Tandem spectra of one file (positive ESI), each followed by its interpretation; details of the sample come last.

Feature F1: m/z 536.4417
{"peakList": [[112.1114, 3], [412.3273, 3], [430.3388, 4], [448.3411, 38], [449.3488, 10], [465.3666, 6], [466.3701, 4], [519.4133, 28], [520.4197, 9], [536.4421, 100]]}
Likely formula C31H57N3O4 ([M+H]+, ion C31H58N3O4+). Retention 3.7 min.
Structure candidates for C31H57N3O4 [M+H]+, most likely first: CC(CCC(=O)NCCCNCCCCN)C1CCC2C3C(O)C(O)C4CC(O)CCC4(C)C3CCC12C (in silico): 13%; Spermidine-CA, CC(CCC(=O)NCCCNCCCCN)C1CCC2C3C(O)CC4CC(O)CCC4(C)C3CC(O)C12C (in silico): 3%; something else: 84%
Assigned peaks: m/z 536.4421 C31H58N3O4+ (precursor); m/z 519.4133 C31H55N2O4+ loss of NH3; m/z 465.3666 C27H49N2O4+ loss of C4H9N; m/z 449.3488 C27H47NO4+•; m/z 448.3411 C27H46NO4+ loss of C4H12N2; m/z 112.1114 C7H14N+

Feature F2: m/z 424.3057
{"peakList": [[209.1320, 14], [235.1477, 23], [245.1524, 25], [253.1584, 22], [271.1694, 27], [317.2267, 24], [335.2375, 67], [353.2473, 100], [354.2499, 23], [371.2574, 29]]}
Tentatively 7-Ketodeoxycholic acid, CC(CCC(=O)O)C1CCC2C3C(=O)CC4CC(O)CCC4(C)C3CC(O)C12C (C24H38O5, [M+NH4]+). Likely class: Steroids and steroid derivatives. Retention 4.9 min.
Structure candidates for C24H38O5 [M+NH4]+, most likely first: 7-Ketodeoxycholic acid, CC(CCC(=O)O)C1CCC2C3C(=O)CC4CC(O)CCC4(C)C3CC(O)C12C: 66%; something else: 34%
Assigned peaks: m/z 371.2574 C24H35O3+ loss of 2 H2O + NH3; m/z 353.2473 C24H33O2+ loss of H9NO3; m/z 335.2375 C24H31O+ loss of H11NO4; m/z 209.1320 C16H17+

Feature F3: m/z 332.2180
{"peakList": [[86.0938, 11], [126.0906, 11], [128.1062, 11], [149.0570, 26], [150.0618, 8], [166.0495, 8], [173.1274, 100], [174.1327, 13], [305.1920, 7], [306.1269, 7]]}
Tentative composition C15H30N3O5+. A better scan would help confirm this. Retention 3.0 min.
Structure candidates for C15H29N3O5 [M+H]+, most likely first: Ser-Ile-Ile, CCC(C)C(NC(=O)C(NC(=O)C(N)CO)C(C)CC)C(=O)O: 14%; Ser-Leu-Leu, CC(C)CC(NC(=O)C(CC(C)C)NC(=O)C(N)CO)C(=O)O: 14%; Ser-Ile-Leu, CCC(C)C(NC(=O)C(N)CO)C(=O)NC(CC(C)C)C(=O)O: 9%; Thr-Val-Ile, CCC(C)C(NC(=O)C(NC(=O)C(N)C(C)O)C(C)C)C(=O)O: 5%; Thr-Val-Leu, CC(C)CC(NC(=O)C(NC(=O)C(N)C(C)O)C(C)C)C(=O)O: 4%; something else: 54%
Assigned peaks: m/z 173.1274 C8H17N2O2+; m/z 166.0495 C8H8NO3+; m/z 128.1062 C7H14NO+; m/z 126.0906 C7H12NO+

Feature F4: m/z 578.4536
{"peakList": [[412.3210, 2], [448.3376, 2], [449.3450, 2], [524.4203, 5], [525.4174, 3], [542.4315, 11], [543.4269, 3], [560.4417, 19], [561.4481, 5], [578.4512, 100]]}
Likely formula C33H59N3O5 ([M+H]+, ion C33H60N3O5+). Likely class: Steroids and steroid derivatives. A better scan would help confirm this. Retention 4.4 min.
Structure candidates for C33H59N3O5 [M+H]+, most likely first: CC(=O)NCCCCNCCCNC(=O)CCC(C)C1CCC2C3C(O)C(O)C4CC(O)CCC4(C)C3CCC12C: 17%; N-acetyl-spermidine-CA, CC(=O)NCCCCNCCCNC(=O)CCC(C)C1CCC2C3C(O)CC4CC(O)CCC4(C)C3CC(O)C12C: 17%; CC(=O)NCCCNCCCCNC(=O)CCC(C)C1CCC2C3C(O)CC4CC(O)CCC4(C)C3CC(O)C12C (in silico): 12%; something else: 54%
Assigned peaks: m/z 578.4512 C33H60N3O5+ (precursor); m/z 561.4481 C33H59N3O4+•; m/z 560.4417 C33H58N3O4+ loss of H2O; m/z 542.4315 C33H56N3O3+ loss of 2 H2O; m/z 524.4203 C33H54N3O2+ loss of 3 H2O

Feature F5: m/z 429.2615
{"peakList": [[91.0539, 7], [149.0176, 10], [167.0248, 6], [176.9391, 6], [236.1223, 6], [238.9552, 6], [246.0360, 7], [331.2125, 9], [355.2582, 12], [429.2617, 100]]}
Tentative composition C24H38NaO5+. A better scan would help confirm this. Retention 5.1 min.

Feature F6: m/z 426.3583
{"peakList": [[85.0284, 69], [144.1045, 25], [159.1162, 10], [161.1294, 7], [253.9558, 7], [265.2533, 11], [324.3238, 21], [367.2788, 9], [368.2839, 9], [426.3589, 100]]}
Tentative composition C25H48NO4+. Retention 6.8 min.

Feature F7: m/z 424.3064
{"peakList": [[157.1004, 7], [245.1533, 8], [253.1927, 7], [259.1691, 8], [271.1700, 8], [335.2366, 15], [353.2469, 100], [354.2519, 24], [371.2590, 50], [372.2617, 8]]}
Tentative composition C24H42NO5+. Likely class: Steroids and steroid derivatives. A better scan would help confirm this. Retention 5.1 min.
Assigned peaks: m/z 353.2469 C24H33O2+ loss of H9NO3; m/z 335.2366 C24H31O+ loss of H11NO4; m/z 157.1004 C12H13+

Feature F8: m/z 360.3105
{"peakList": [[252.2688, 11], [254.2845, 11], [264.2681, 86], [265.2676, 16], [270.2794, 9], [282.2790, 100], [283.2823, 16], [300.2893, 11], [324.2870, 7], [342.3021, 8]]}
Tentatively the lipid Cer 20:0;O3 (C20H41NO4, [M+H]+). Retention 6.6 min.
Assigned peaks: m/z 300.2893 C18H38NO2+ loss of C2H4O2; m/z 282.2790 C18H36NO+ loss of C2H6O3; m/z 270.2794 C17H36NO+ loss of C3H6O3; m/z 264.2681 C18H34N+ loss of C2H8O4; m/z 254.2845 C17H36N+; m/z 252.2688 C17H34N+

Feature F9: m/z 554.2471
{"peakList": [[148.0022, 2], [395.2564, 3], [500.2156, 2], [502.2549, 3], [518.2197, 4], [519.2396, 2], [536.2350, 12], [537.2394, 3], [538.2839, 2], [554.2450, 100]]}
Losses from the precursor: H2O to 536.2350, 3 H2O to 500.2156. No formula scored well. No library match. Retention 4.5 min.

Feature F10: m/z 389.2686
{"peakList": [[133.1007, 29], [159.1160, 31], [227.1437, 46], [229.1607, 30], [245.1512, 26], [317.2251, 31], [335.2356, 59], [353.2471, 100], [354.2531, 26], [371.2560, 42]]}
The ion is C24H37O4+. Retention 4.6 min.

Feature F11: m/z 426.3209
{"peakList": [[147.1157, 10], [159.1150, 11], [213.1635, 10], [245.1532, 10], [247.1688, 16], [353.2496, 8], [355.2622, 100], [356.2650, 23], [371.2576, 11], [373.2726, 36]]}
[M+NH4]+ of C24H40O5; a weak lead is cholic acid, CC(CCC(=O)O)C1CCC2C3C(O)CC4CC(O)CCC4(C)C3CC(O)C12C or something close to it. Likely class: Steroids and steroid derivatives. A better scan would help confirm this. Retention 5.2 min.
Structure candidates for C24H40O5 [M+NH4]+, most likely first: Muricholic acid, CC(CCC(=O)O)C1CCC2C3C(O)C(O)C4CC(O)CCC4(C)C3CCC12C: 9%; cholic acid, CC(CCC(=O)O)C1CCC2C3C(O)CC4CC(O)CCC4(C)C3CC(O)C12C: 9%; CC(C(=O)O)C(C)C1CCC2C3C(O)CC4CC(O)CCC4(C)C3CC(O)C12C: 3%; something else: 79%
Assigned peaks: m/z 373.2726 C24H37O3+ loss of 2 H2O + NH3; m/z 355.2622 C24H35O2+ loss of H9NO3; m/z 213.1635 C16H21+; m/z 147.1157 C11H15+

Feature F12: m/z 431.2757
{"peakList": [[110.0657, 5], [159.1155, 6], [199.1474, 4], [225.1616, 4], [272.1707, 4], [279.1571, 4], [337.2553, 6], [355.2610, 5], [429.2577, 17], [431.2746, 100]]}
The ion is C24H40NaO5+. A better scan would help confirm this. Retention 5.0 min.

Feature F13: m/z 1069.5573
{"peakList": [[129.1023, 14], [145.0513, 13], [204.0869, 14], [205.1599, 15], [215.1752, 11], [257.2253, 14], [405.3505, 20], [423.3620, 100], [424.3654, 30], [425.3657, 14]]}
Low-mass fragments fit 129.1023 C6H13N2O+. No formula scored well. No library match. Retention 5.7 min.

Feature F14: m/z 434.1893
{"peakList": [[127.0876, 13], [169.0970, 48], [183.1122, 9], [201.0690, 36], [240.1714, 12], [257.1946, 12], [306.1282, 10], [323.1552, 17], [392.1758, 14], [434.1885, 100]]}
Likely formula C17H31N5O4S2 ([M+H]+, ion C17H32N5O4S2+). Retention 0.4 min.
Assigned peaks: m/z 434.1885 C17H32N5O4S2+ (precursor); m/z 183.1122 C9H15N2O2+; m/z 169.0970 C8H13N2O2+

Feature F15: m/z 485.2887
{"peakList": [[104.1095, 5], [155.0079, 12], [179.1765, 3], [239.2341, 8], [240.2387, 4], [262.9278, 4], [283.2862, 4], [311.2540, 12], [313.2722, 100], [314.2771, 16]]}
Tentatively the lipid LPG 16:0 (C22H45O9P, [M+H]+). A better scan would help confirm this. Retention 6.8 min.
Assigned peaks: m/z 313.2722 C19H37O3+

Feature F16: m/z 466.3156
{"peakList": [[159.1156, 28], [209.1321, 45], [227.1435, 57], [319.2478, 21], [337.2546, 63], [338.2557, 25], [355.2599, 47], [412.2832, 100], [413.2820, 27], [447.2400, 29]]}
The ion is C26H44NO6+. A better scan would help confirm this. Retention 4.8 min.

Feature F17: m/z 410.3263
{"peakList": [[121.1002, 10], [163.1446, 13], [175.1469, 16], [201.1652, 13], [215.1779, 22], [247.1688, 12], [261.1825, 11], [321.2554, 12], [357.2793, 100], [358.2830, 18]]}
Likely formula C24H40O4 ([M+NH4]+, ion C24H44NO4+). Retention 6.0 min.

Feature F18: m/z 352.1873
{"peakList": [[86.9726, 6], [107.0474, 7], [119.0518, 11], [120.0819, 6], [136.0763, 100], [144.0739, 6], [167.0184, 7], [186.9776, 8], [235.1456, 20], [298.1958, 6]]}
Tentative composition C17H26N3O5+. A better scan would help confirm this. Retention 0.6 min.
Structure candidates for C17H25N3O5 [M+H]+, most likely first: Tyr-Val-Ala, CC(NC(=O)C(NC(=O)C(N)Cc1ccc(O)cc1)C(C)C)C(=O)O: 18%; Tyr-Ala-Val, CC(NC(=O)C(N)Cc1ccc(O)cc1)C(=O)NC(C(=O)O)C(C)C: 6%; Tyr-Leu-Gly, CC(C)CC(NC(=O)C(N)Cc1ccc(O)cc1)C(=O)NCC(=O)O: 3%; Ala-Tyr-Val, CC(N)C(=O)NC(Cc1ccc(O)cc1)C(=O)NC(C(=O)O)C(C)C: 3%; something else: 70%
Assigned peaks: m/z 136.0763 C8H10NO+

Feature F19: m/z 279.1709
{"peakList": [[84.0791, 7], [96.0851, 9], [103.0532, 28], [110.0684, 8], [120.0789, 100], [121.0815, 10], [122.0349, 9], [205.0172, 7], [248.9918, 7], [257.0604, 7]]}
[M+H]+ of C15H22N2O3; a weak lead is 2-[[(2S)-2-amino-3-phenylpropanoyl]amino]hexanoic acid, CCCCC(NC(=O)C(N)Cc1ccccc1)C(=O)O or something close to it. A better scan would help confirm this. Retention 2.6 min.
Assigned peaks: m/z 103.0532 C8H7+

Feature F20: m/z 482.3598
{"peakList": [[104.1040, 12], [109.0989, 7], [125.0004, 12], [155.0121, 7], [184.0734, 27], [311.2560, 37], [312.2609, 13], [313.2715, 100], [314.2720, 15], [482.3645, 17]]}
The ion is C24H53NO6P+. A better scan would help confirm this. Retention 6.8 min.

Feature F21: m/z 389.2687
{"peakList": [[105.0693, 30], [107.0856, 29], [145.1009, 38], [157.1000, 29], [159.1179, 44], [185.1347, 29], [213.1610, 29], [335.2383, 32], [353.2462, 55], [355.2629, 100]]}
The ion is C24H37O4+. Retention 4.7 min.

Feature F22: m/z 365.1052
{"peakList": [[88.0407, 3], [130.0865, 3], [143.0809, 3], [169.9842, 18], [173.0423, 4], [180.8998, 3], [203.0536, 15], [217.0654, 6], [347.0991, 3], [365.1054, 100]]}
Tentative composition C12H22NaO11+. A better scan would help confirm this. Retention 0.3 min.

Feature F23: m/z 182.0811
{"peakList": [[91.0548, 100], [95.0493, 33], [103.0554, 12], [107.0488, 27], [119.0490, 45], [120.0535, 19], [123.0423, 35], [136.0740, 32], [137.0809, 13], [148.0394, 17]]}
Likely Tyrosine, NC(Cc1ccc(O)cc1)C(=O)O (C9H11NO3, [M+H]+). Likely class: Carboxylic acids and derivatives. A better scan would help confirm this. Retention 0.4 min.
Structure candidates for C9H11NO3 [M+H]+, most likely first: Tyrosine, NC(Cc1ccc(O)cc1)C(=O)O: 85%; something else: 15%
Assigned peaks: m/z 148.0394 C8H6NO2+ loss of CH6O; m/z 119.0490 C8H7O+ loss of CH5NO2; m/z 107.0488 C7H7O+ hydroxybenzyl; m/z 95.0493 C6H7O+ loss of C3H5NO2; m/z 91.0548 C7H7+ benzyl/tropylium

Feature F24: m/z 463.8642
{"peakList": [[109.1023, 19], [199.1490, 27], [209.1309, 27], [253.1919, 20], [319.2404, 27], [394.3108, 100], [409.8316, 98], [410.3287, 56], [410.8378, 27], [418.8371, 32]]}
Losses from the precursor: 3 H2O to 409.8316. No formula scored well. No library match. Retention 5.5 min.

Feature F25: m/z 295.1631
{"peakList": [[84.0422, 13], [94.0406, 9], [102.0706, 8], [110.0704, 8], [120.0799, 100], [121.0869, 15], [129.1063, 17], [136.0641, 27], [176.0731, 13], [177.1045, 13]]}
No formula scored well. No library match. Retention 1.0 min.

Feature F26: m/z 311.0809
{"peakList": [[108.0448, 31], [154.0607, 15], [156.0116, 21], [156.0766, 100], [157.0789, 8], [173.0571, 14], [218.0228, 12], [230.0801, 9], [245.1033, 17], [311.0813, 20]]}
Likely Sulfadimethoxine, COc1cc(NS(=O)(=O)c2ccc(N)cc2)nc(OC)n1 (C12H14N4O4S, [M+H]+). Likely class: Benzene and substituted derivatives. Retention 3.8 min.
Structure candidates for C12H14N4O4S [M+H]+, most likely first: Sulfadimethoxine, COc1cc(NS(=O)(=O)c2ccc(N)cc2)nc(OC)n1: 78%; sulphamoprine, COc1cc(OC)nc(NS(=O)(=O)c2ccc(N)cc2)n1: 9%; Sulfadoxine, COc1ncnc(NS(=O)(=O)c2ccc(N)cc2)c1OC: 5%; something else: 8%
Assigned peaks: m/z 311.0813 C12H15N4O4S+ (precursor); m/z 245.1033 C12H13N4O2+ loss of H2O2S; m/z 218.0228 C6H8N3O4S+ loss of C6H7N; m/z 173.0571 C9H7N3O+•; m/z 156.0766 C6H10N3O2+; m/z 156.0116 C6H6NO2S+; m/z 154.0607 C6H8N3O2+; m/z 108.0448 C6H6NO+

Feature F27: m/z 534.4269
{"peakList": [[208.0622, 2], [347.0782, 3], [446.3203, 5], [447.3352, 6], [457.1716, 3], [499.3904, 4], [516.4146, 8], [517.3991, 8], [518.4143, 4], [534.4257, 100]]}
Tentative composition C31H56N3O4+. Retention 3.8 min.

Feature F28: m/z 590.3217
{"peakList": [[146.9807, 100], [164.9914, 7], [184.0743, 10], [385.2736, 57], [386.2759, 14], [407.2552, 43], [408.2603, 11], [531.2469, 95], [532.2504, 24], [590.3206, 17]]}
Tentatively the lipid LPC 22:6 (C30H50NO7P, [M+Na]+). Retention 6.3 min.
Assigned peaks: m/z 590.3206 C30H50NNaO7P+ (precursor); m/z 531.2469 C27H41NaO7P+ loss of C3H9N; m/z 385.2736 C25H37O3+; m/z 164.9914 C2H7NaO5P+; m/z 146.9807 C2H5NaO4P+

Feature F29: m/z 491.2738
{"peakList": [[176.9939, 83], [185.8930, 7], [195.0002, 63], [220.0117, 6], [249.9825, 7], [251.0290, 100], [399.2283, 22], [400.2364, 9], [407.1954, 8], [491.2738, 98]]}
Tentatively the lipid LPG O-16:1 (C22H45O8P, [M+Na]+). Retention 7.0 min.

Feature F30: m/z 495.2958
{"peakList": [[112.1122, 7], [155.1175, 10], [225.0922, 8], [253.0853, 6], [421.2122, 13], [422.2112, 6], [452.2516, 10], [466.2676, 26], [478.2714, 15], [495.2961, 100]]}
Likely formula C28H38N4O4 ([M+H]+, ion C28H39N4O4+). Likely class: Macrolactams. Retention 2.8 min.
Structure candidates for C28H38N4O4 [M+H]+, most likely first: O=C1CC2NCCCNCCCCN(CCCN1)C(=O)CCc1ccc(O)c(c1)Oc1ccc2cc1 (in silico): 17%; something else: 83%
Assigned peaks: m/z 495.2961 C28H39N4O4+ (precursor); m/z 466.2676 C27H36N3O4+ loss of CH3N; m/z 421.2122 C25H29N2O4+ loss of C3H10N2; m/z 253.0853 C16H13O3+; m/z 155.1175 C8H15N2O+; m/z 112.1122 C7H14N+

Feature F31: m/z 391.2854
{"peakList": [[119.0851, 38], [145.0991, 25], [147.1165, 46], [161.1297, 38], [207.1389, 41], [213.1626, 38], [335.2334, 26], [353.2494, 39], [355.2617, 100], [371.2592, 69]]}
Tentative composition C24H39O4+. A better scan would help confirm this. Retention 5.2 min.

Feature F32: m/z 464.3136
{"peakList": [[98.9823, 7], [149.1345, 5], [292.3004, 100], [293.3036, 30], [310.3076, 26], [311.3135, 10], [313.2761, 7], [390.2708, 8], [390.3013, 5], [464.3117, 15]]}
Likely formula C23H46NO6P ([M+H]+, ion C23H47NO6P+). Likely class: Glycerophospholipids. A better scan would help confirm this. Retention 6.8 min.
Assigned peaks: m/z 464.3117 C23H47NO6P+ (precursor); m/z 292.3004 C20H38N+

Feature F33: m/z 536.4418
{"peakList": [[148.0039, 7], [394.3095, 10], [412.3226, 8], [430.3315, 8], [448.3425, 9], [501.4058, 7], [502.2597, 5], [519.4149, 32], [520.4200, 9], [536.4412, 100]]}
Likely formula C31H57N3O4 ([M+H]+, ion C31H58N3O4+). Retention 4.0 min.

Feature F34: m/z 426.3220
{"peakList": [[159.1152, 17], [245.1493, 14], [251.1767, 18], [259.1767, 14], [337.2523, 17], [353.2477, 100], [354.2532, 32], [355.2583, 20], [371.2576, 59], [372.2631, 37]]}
Tentative composition C24H44NO5+. Some main peaks are unassigned, so the spectrum may be mixed. Retention 5.1 min.

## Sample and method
Species: Mus musculus
Mass spectrometer: impact
Study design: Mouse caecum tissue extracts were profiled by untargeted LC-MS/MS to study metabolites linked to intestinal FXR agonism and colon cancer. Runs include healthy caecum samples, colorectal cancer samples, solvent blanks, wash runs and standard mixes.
Run details: extract: methanol-water (1:1); material: caecum tissue; health: healthy; method: C18 RP-UHPLC, Bruker Maxis Impact, positive ESI
Study: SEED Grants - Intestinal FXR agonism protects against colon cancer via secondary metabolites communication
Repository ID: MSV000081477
